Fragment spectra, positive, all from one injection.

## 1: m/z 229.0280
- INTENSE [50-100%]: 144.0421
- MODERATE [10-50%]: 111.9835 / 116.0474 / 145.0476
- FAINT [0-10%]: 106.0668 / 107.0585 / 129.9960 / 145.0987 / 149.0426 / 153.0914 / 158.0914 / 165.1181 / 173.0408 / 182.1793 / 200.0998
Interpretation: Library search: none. Tentative formulas, best first: C8H9N2O4S+ (score 0.52, explains 52%). Top candidate: [M+H]+ of C8H8N2O4S. Retention time: 10.3 min.

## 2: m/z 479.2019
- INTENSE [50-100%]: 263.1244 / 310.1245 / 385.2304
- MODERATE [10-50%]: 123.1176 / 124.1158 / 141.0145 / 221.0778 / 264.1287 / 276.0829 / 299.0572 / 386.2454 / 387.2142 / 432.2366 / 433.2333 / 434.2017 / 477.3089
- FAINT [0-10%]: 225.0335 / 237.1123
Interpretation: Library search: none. Formula: undetermined. Low-mass fragments fit 123.1176 C9H15+. Retention time: 11.3 min.

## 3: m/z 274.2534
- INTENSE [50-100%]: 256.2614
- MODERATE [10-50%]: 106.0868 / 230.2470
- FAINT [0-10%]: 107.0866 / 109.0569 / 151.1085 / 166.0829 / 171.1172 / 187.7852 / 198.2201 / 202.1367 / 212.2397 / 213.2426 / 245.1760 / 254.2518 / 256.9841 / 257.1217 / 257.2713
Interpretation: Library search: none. Formula: undetermined. Low-mass fragments fit 107.0866 C8H11+. Retention time: 18.3 min.

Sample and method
Species named by the depositors: Colostethus panamansis
Instrument: maXis
Study design: Bacterial isolates cultured from the skin of Panamanian rocket frogs were extracted and profiled by LC-MS/MS to map metabolites onto a 3D frog model. Isolates come from dorsal and ventral body regions of four frogs. Controls include an R2A medium blank and pure compounds.
This injection: medium: R2A broth; extract: ethyl acetate; setting: dorsal skin
Title: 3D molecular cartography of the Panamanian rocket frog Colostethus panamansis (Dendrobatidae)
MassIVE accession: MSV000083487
